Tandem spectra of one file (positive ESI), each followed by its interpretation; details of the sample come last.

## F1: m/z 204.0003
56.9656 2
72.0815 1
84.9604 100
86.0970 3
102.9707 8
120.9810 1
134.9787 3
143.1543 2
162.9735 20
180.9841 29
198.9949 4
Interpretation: Likely inorganic or metal-containing ion. Observed at 134 s.

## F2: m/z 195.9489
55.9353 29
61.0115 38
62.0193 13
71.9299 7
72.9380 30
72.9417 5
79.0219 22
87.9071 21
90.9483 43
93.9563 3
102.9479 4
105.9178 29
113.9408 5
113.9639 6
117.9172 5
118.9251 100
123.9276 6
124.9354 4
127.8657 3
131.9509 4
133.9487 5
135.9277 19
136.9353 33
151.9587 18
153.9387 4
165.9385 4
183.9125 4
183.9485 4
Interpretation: Likely inorganic or metal-containing ion. Observed at 134 s.

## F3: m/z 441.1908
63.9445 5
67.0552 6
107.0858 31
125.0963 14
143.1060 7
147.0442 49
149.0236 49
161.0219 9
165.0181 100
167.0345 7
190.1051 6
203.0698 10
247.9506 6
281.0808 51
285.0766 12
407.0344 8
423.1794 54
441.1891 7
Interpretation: Ion C25H29O7+, likely [M+H]+ of C25H28O7; structure open. Observed at 134 s.
Fragment ions: m/z 67.0552 C5H7+; m/z 107.0858 C8H11+; m/z 125.0963 C8H13O+; m/z 147.0442 C9H7O2+; m/z 149.0236 C8H5O3+; m/z 165.0181 C8H5O4+; m/z 167.0345 C8H7O4+; m/z 281.0808 C17H13O4+; m/z 285.0766 C16H13O5+; m/z 441.1891 C25H29O7+ (precursor)

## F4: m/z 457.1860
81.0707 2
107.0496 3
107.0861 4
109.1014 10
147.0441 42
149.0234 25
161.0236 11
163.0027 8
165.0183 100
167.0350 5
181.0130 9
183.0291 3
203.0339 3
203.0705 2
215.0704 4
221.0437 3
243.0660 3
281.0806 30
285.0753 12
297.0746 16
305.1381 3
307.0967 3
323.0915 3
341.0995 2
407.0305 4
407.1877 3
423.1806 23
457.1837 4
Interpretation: Ion C25H29O8+, likely [M+H]+ of C25H28O8; structure open. Class: Linear 1,3-diarylpropanoids. Observed at 135 s.
Fragment ions: m/z 107.0861 C8H11+; m/z 109.1014 C8H13+; m/z 147.0441 C9H7O2+; m/z 149.0234 C8H5O3+; m/z 161.0236 C9H5O3+; m/z 165.0183 C8H5O4+; m/z 167.0350 C8H7O4+; m/z 181.0130 C8H5O5+; m/z 457.1837 C25H29O8+ (precursor)

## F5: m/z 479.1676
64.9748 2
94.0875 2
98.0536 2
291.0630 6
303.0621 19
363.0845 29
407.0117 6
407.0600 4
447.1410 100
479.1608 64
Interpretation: Tentative formulas, best first: C23H31N2O5S2+ 0.12; C22H27N2O10+ 0.09. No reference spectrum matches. Observed at 136 s.

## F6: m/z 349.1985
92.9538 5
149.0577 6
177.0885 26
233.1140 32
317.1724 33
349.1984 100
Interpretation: Ion C18H30NaO5+, likely [M+Na]+ of C18H30O5; structure open. This scan alone may not settle the call. Observed at 136 s.
Fragment ions: m/z 149.0577 C7H10NaO2+; m/z 177.0885 C9H14NaO2+; m/z 317.1724 C17H26NaO4+; m/z 349.1984 C18H30NaO5+ (precursor)

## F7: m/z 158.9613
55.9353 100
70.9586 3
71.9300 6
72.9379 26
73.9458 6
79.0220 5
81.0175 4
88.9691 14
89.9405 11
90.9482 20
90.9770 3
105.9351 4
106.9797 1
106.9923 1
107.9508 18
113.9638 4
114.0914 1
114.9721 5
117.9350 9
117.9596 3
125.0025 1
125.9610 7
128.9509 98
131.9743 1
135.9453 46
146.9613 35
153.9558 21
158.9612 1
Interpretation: Likely inorganic or metal-containing ion. Observed at 138 s.

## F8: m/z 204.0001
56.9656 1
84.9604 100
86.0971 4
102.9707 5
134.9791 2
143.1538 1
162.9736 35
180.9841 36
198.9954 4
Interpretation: Likely inorganic or metal-containing ion. Observed at 139 s.

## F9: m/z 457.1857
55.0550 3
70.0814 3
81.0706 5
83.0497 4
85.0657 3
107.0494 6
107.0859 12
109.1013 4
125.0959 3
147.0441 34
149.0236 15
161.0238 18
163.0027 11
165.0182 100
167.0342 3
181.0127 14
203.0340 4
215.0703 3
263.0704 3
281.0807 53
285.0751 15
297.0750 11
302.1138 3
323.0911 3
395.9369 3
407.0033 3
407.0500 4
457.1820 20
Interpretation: Ion C25H29O8+, likely [M+H]+ of C25H28O8; structure open. Observed at 139 s.
Fragment ions: m/z 81.0706 C6H9+; m/z 83.0497 C5H7O+; m/z 107.0494 C7H7O+; m/z 107.0859 C8H11+; m/z 109.1013 C8H13+; m/z 147.0441 C9H7O2+; m/z 149.0236 C8H5O3+; m/z 161.0238 C9H5O3+; m/z 165.0182 C8H5O4+; m/z 281.0807 C17H13O4+; m/z 457.1820 C25H29O8+ (precursor)

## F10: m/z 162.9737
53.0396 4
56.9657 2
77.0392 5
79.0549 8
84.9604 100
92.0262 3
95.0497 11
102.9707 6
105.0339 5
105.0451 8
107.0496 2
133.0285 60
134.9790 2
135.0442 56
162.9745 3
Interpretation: Reads as calcium adduct ion (CaC3H7O3S+). Observed at 141 s.

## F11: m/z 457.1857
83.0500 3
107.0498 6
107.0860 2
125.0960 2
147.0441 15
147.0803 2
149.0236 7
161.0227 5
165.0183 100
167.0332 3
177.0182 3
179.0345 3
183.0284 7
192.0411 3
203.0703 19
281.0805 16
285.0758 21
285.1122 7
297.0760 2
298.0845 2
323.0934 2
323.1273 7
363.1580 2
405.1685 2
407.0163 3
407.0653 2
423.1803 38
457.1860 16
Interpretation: Ion C25H29O8+, likely [M+H]+ of C25H28O8; structure open. Observed at 142 s.
Fragment ions: m/z 107.0498 C7H7O+; m/z 147.0441 C9H7O2+; m/z 149.0236 C8H5O3+; m/z 165.0183 C8H5O4+; m/z 203.0703 C12H11O3+; m/z 285.0758 C16H13O5+; m/z 285.1122 C17H17O4+; m/z 457.1860 C25H29O8+ (precursor)

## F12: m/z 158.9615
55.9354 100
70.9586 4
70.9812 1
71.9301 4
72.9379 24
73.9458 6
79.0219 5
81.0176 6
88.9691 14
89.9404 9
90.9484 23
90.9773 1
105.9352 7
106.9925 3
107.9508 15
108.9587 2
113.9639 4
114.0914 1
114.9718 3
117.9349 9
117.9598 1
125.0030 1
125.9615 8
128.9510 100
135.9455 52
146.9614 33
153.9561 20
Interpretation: Likely inorganic or metal-containing ion. Observed at 142 s.

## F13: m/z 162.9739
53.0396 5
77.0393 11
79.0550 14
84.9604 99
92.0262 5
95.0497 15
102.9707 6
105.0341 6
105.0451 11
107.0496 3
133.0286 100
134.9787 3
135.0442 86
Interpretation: Reads as calcium adduct ion (CaC3H7O3S+). Observed at 143 s.

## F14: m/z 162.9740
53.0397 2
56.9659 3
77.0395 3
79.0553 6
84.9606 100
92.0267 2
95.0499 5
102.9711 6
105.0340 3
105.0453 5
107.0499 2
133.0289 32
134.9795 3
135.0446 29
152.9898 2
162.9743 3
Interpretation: Reads as calcium adduct ion (CaC3H7O3S+). Observed at 146 s.

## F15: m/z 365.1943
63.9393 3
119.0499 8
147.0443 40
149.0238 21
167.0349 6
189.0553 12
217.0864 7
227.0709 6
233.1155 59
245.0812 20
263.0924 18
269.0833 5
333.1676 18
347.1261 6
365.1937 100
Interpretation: Ion C18H30NaO6+, likely [M+Na]+ of C18H30O6; structure open. This scan alone may not settle the call. Observed at 147 s.
Fragment ions: m/z 119.0499 C8H7O+; m/z 147.0443 C9H7O2+; m/z 149.0238 C8H5O3+; m/z 167.0349 C8H7O4+; m/z 189.0553 C11H9O3+; m/z 233.1155 C12H18NaO3+; m/z 333.1676 C17H26NaO5+; m/z 365.1937 C18H30NaO6+ (precursor)

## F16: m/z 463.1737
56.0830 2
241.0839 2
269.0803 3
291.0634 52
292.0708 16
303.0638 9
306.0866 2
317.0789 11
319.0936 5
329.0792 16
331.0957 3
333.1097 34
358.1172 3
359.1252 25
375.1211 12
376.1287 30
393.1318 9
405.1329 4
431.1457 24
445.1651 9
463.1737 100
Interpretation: Best ion formula, uncertain: C25H28NaO7+. Observed at 147 s.
Fragment ions: m/z 241.0839 C13H14NaO3+; m/z 269.0803 C14H14NaO4+; m/z 291.0634 C16H12NaO4+; m/z 292.0708 C16H13NaO4+•; m/z 303.0638 C17H12NaO4+; m/z 317.0789 C18H14NaO4+; m/z 329.0792 C19H14NaO4+; m/z 331.0957 C19H16NaO4+; m/z 333.1097 C19H18NaO4+; m/z 375.1211 C21H20NaO5+; m/z 376.1287 C21H21NaO5+•; m/z 393.1318 C21H22NaO6+; m/z 405.1329 C22H22NaO6+; m/z 445.1651 C25H26NaO6+; m/z 463.1737 C25H28NaO7+ (precursor)

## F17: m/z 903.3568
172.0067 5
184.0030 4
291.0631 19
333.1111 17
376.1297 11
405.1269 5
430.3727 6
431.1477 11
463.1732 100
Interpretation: Best ion formula, uncertain: C50H56NaO14+. Observed at 148 s.
Fragment ions: m/z 291.0631 C16H12NaO4+; m/z 333.1111 C19H18NaO4+; m/z 376.1297 C21H21NaO5+•; m/z 431.1477 C24H24NaO6+; m/z 463.1732 C25H28NaO7+

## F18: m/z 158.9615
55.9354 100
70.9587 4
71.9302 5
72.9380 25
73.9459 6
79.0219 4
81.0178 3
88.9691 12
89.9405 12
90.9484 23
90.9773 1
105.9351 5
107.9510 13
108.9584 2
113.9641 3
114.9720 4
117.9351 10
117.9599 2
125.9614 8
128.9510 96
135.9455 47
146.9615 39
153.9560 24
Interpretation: Likely inorganic or metal-containing ion. Observed at 148 s.

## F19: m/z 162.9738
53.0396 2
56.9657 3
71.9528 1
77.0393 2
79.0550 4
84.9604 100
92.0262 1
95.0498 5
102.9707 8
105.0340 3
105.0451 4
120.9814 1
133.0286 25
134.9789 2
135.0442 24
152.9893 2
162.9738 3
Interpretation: Reads as calcium adduct ion (CaC3H7O3S+). Observed at 148 s.

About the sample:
Organism or sample type: Baliospermum solanifolium
MS platform: Q Exactive
Study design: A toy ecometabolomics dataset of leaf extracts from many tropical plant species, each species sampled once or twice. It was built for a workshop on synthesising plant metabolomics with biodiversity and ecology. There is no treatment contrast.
Material: leaves
Extract: ethyl acetate (100%)
Method: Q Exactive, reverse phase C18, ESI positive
Dataset: sdiv ecometabolomics toydataset
Keywords: ecometabolomics
